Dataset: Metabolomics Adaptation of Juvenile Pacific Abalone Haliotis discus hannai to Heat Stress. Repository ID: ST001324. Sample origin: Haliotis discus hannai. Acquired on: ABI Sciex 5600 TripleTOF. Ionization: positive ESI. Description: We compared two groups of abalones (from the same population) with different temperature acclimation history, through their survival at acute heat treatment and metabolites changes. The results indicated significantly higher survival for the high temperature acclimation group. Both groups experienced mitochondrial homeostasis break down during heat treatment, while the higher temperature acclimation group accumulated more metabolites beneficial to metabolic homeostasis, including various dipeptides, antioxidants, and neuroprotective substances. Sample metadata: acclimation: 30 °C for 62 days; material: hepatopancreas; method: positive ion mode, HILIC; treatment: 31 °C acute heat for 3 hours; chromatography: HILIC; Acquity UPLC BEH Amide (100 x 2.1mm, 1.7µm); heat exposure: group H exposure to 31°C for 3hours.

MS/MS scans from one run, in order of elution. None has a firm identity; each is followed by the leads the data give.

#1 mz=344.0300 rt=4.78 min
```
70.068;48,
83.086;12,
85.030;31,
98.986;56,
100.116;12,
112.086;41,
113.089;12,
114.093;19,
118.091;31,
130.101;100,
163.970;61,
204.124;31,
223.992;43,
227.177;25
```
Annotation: Precursor loses C6H12O6 to 163.970. Low-mass fragments fit 85.030 C4H5O2+, 83.086 C6H11+.

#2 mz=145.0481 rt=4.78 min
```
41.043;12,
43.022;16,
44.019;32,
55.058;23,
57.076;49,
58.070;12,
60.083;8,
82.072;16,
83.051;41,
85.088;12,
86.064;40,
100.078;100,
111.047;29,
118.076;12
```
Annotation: Not annotated.

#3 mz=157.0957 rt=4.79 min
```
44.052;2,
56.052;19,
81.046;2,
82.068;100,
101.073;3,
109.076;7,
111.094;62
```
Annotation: Composition C7H13N2O2+; not identified further. This ion alone may not settle the call. Much of the strong signal is not assigned to this ion.
